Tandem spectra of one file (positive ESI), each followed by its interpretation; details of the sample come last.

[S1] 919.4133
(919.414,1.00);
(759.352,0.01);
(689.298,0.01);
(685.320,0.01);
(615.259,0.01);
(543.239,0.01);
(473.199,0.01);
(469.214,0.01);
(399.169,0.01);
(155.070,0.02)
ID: Likely formula C41H68O21 ([M+Na]+, ion C41H68NaO21+). Another ion of the same compound would help confirm this. It comes off at 314 s.

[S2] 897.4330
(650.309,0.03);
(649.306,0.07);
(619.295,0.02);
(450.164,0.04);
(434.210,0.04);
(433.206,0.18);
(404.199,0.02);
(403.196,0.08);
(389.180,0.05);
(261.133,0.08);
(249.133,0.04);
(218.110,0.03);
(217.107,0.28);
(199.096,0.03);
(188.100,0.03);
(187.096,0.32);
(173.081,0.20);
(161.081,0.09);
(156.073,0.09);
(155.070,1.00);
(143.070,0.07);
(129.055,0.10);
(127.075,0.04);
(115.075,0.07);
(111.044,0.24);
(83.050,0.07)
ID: Tentative composition C41H69O21+. Another ion of the same compound would help confirm this. It comes off at 314 s.
Peaks: 83.050 = C5H7O+; 111.044 = C6H7O2+; 115.075 = C6H11O2+; 129.055 = C6H9O3+; 143.070 = C7H11O3+; 161.081 = C7H13O4+; 187.096 = C9H15O4+; 217.107 = C10H17O5+; 261.133 = C12H21O6+; 649.306 = C30H49O15+

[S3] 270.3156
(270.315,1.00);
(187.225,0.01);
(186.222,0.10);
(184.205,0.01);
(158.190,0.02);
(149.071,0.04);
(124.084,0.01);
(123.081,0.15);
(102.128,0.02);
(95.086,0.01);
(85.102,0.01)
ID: Composition C18H40N+; not identified further. It comes off at 315 s.

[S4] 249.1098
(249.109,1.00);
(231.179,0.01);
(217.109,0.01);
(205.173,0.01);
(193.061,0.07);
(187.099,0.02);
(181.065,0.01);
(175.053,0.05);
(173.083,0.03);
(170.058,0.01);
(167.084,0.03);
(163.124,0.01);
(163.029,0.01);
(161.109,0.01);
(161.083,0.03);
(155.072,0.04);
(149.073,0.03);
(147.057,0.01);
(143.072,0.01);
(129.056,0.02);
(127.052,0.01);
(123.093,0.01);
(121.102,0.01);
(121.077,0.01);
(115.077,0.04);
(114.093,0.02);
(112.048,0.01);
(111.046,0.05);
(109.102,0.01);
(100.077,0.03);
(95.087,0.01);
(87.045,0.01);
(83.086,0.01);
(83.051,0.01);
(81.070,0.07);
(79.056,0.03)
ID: Likely formula C12H18O4 ([M+Na]+, ion C12H18NaO4+). It comes off at 316 s.
Peaks: 79.056 = C6H7+ (C6H11NaO4 lost); 81.070 = C6H9+ (C6H9NaO4 lost); 83.051 = C5H7O+ (C7H11NaO3 lost); 83.086 = C6H11+ (C6H7NaO4 lost); 87.045 = C4H7O2+ (C8H11NaO2 lost); 95.087 = C7H11+ (C5H7NaO4 lost); 109.102 = C8H13+ (C4H5NaO4 lost); 111.046 = C6H7O2+ (C6H11NaO2 lost); 115.077 = C6H11O2+ (C6H7NaO2 lost); 121.102 = C9H13+ (C3H5NaO4 lost); 129.056 = C6H9O3+ (C6H9NaO lost); 143.072 = C7H11O3+ (C5H7NaO lost); 161.083 = C7H13O4+ (C5H5Na lost); 187.099 = C9H15O4+ (C3H3Na lost); 249.109 = C12H18NaO4+ precursor

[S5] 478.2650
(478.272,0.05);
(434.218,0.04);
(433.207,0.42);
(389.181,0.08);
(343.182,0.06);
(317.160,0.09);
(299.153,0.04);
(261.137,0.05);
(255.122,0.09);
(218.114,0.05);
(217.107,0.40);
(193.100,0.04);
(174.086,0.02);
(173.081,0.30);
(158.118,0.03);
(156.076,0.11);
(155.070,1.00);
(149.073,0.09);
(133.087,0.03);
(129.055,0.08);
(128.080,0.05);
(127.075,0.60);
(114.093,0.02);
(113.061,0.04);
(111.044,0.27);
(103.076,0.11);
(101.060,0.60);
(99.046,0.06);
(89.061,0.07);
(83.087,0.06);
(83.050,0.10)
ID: Neutral losses: C2H7N to 433.207. By mass alone: 89.061 C4H9O2+, 83.087 C6H11+. Formula candidates: C22H40NO10+ (93% of fragment height). It comes off at 317 s.

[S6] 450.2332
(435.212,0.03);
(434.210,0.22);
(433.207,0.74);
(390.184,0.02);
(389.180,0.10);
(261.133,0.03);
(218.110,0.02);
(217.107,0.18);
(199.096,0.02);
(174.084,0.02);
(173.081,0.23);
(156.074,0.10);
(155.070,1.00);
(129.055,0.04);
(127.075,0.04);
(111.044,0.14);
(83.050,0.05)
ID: Likely 1,4,7,14,17,20-hexaoxacyclohexacosane-8,13,21,26-tetrone, O=C1CCCCC(=O)OCCOCCOC(=O)CCCCC(=O)OCCOCCO1 (C20H32O10, [M+NH4]+). It comes off at 319 s.
Chance of each structure for C20H32O10 [M+NH4]+: 1,4,7,14,17,20-hexaoxacyclohexacosane-8,13,21,26-tetrone, O=C1CCCCC(=O)OCCOCCOC(=O)CCCCC(=O)OCCOCCO1 0.74; not listed 0.26
Peaks: 83.050 = C5H7O+; 111.044 = C6H7O2+; 217.107 = C10H17O5+; 389.180 = C18H29O9+ (C2H7NO lost); 433.207 = C20H33O10+ (NH3 lost)

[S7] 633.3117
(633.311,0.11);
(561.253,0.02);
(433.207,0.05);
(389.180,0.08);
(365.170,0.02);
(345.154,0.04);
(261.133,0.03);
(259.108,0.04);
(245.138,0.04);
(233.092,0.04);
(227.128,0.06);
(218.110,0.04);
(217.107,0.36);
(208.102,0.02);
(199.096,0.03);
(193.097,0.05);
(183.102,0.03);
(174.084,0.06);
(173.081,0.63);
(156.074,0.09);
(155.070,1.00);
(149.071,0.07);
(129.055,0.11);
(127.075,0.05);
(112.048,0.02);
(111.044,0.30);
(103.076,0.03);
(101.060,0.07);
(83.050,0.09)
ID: Tentative composition C30H49O14+. It comes off at 319 s.
Peaks: 83.050 = C5H7O+; 101.060 = C5H9O2+; 111.044 = C6H7O2+; 127.075 = C7H11O2+; 129.055 = C6H9O3+; 217.107 = C10H17O5+; 227.128 = C12H19O4+; 245.138 = C12H21O5+; 389.180 = C18H29O9+; 433.207 = C20H33O10+; 633.311 = C30H49O14+ precursor

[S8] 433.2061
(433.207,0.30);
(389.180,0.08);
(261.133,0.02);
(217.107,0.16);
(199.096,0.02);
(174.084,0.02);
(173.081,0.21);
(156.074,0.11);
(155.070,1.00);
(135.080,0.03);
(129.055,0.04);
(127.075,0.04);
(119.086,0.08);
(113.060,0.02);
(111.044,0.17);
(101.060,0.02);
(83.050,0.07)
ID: [M+H]+ of C20H32O10; best candidate, uncertain: 1,4,7,14,17,20-hexaoxacyclohexacosane-8,13,21,26-tetrone, O=C1CCCCC(=O)OCCOCCOC(=O)CCCCC(=O)OCCOCCO1. It comes off at 322 s.
Chance of each structure for C20H32O10 [M+H]+: 1,4,7,14,17,20-hexaoxacyclohexacosane-8,13,21,26-tetrone, O=C1CCCCC(=O)OCCOCCOC(=O)CCCCC(=O)OCCOCCO1 0.67; not listed 0.33
Peaks: 83.050 = C5H7O+; 111.044 = C6H7O2+; 119.086 = C9H11+; 127.075 = C7H11O2+; 217.107 = C10H17O5+; 389.180 = C18H29O9+ (C2H4O lost); 433.207 = C20H33O10+ precursor

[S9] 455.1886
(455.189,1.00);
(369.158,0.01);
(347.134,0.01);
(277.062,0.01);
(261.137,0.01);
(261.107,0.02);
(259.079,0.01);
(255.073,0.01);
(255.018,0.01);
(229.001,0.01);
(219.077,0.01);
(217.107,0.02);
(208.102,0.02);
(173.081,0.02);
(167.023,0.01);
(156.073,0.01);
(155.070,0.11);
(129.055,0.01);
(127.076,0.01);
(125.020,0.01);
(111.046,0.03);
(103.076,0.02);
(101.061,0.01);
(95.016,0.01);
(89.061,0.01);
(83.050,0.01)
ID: Tentatively 1,4,7,14,17,20-hexaoxacyclohexacosane-8,13,21,26-tetrone, O=C1CCCCC(=O)OCCOCCOC(=O)CCCCC(=O)OCCOCCO1 or a related isomer (C20H32O10, [M+Na]+). Another ion of the same compound would help confirm this. It comes off at 325 s.
Peaks: 83.050 = C5H7O+; 89.061 = C4H9O2+; 101.061 = C5H9O2+; 103.076 = C5H11O2+; 111.046 = C6H7O2+; 125.020 = C4H6NaO3+; 127.076 = C7H11O2+; 129.055 = C6H9O3+; 229.001 = C8H5O8+; 255.073 = C8H15O9+; 369.158 = C18H25O8+ (C2H7NaO2 lost); 455.189 = C20H32NaO10+ precursor

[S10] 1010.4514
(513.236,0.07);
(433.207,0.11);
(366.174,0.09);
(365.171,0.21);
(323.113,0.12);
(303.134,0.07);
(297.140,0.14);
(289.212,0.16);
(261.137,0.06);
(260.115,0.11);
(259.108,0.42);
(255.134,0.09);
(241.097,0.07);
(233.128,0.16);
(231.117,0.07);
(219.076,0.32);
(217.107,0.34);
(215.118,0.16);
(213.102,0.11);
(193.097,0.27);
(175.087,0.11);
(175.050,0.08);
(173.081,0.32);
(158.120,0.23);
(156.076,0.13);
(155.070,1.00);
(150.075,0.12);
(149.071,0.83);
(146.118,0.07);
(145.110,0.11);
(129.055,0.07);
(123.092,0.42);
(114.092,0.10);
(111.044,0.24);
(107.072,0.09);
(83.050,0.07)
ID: By mass alone: 158.120 C8H16NO2+. It comes off at 327 s.

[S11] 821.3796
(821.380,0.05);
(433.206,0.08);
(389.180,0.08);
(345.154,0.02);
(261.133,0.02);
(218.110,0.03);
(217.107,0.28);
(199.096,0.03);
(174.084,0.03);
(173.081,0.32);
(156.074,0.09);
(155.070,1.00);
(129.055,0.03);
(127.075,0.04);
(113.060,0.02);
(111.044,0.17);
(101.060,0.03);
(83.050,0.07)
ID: Tentative composition C38H61O19+. It comes off at 328 s.
Chance of each structure for C38H60O19 [M+H]+: O=C1CCCCC(=O)OCCOCCOC(=O)CCCCC(=O)OCCOC(=O)CCCCC(=O)OCCOCCOC(=O)CCCCC(=O)OCCOCCO1 (in silico) 0.18; not listed 0.82
Peaks: 83.050 = C5H7O+; 111.044 = C6H7O2+; 127.075 = C7H11O2+; 217.107 = C10H17O5+; 821.380 = C38H61O19+ precursor

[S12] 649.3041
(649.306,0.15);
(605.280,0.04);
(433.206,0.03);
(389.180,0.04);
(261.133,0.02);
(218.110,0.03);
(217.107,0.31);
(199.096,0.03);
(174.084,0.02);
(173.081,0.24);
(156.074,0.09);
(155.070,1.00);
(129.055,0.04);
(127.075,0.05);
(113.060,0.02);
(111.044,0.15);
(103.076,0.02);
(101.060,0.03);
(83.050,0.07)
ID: Tentative composition C30H49O15+. It comes off at 328 s.
Chance of each structure for C30H48O15 [M+H]+: O=C1CCCCC(=O)OCCOCCOC(=O)CCCCC(=O)OCCOCCOC(=O)CCCCC(=O)OCCOCCO1 (in silico) 0.22; not listed 0.78
Peaks: 83.050 = C5H7O+; 111.044 = C6H7O2+; 127.075 = C7H11O2+; 129.055 = C6H9O3+; 217.107 = C10H17O5+; 649.306 = C30H49O15+ precursor

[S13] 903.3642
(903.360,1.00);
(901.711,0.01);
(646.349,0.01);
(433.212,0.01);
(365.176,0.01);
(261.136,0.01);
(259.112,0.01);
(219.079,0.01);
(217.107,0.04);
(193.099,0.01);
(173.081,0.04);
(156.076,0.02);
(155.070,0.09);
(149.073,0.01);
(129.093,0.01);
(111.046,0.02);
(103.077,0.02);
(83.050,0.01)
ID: Likely formula C40H64O20 ([M+K]+, ion C40H64KO20+). Another ion of the same compound would help confirm this. It comes off at 329 s.
Peaks: 83.050 = C5H7O+; 103.077 = C5H11O2+; 111.046 = C6H7O2+; 129.093 = C7H13O2+; 149.073 = C8H14K+; 193.099 = C10H18KO+; 217.107 = C10H17O5+; 261.136 = C12H21O6+; 903.360 = C40H64KO20+ precursor

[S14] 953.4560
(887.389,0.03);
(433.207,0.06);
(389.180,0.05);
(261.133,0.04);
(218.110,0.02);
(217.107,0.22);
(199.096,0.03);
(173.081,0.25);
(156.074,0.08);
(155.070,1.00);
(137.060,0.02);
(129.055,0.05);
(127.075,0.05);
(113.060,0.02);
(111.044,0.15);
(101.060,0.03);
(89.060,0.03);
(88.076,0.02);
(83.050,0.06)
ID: Tentative composition C44H73O22+. Another ion of the same compound would help confirm this. It comes off at 330 s.
Peaks: 83.050 = C5H7O+; 111.044 = C6H7O2+; 127.075 = C7H11O2+; 129.055 = C6H9O3+; 217.107 = C10H17O5+; 261.133 = C12H21O6+

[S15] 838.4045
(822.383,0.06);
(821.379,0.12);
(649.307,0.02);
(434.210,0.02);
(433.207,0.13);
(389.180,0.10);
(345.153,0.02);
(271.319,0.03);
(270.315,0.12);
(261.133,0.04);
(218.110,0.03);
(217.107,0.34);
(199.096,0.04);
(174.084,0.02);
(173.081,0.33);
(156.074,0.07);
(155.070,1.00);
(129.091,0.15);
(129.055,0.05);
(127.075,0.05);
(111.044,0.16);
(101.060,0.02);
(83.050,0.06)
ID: Likely formula C38H60O19 ([M+NH4]+, ion C38H64NO19+). It comes off at 334 s.
Peaks: 83.050 = C5H7O+; 111.044 = C6H7O2+; 127.075 = C7H11O2+; 129.055 = C6H9O3+; 129.091 = C7H13O2+; 217.107 = C10H17O5+; 261.133 = C12H21O6+; 270.315 = C18H40N+; 821.379 = C38H61O19+ (NH3 lost); 822.383 = C37H60NO19+ (CH4 lost)

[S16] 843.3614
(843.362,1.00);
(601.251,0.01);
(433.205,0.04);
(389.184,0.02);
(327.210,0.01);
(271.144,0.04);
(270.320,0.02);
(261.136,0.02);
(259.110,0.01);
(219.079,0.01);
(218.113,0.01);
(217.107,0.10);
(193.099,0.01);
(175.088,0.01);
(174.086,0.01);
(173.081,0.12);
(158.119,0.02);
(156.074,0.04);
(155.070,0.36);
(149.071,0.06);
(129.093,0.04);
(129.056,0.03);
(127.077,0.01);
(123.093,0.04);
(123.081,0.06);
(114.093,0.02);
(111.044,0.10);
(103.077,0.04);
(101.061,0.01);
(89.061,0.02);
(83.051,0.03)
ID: Likely formula C38H60O19 ([M+Na]+, ion C38H60NaO19+). Another ion of the same compound would help confirm this. It comes off at 334 s.
Peaks: 83.051 = C5H7O+; 89.061 = C4H9O2+; 103.077 = C5H11O2+; 111.044 = C6H7O2+; 123.081 = C8H11O+; 129.056 = C6H9O3+; 129.093 = C7H13O2+; 261.136 = C12H21O6+; 843.362 = C38H60NaO19+ precursor

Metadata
Organism or sample type: Homo sapiens
Acquired on: Q Exactive
Preparation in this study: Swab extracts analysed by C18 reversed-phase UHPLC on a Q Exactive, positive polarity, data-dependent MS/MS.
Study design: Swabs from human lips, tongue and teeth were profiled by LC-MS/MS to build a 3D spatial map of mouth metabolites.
Material: mouth swab
Method: C18 RP-UHPLC, Q Exactive, positive mode
Dataset: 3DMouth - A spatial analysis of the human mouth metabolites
Keywords: Human, Swab, Mouth, Teeth
Accession: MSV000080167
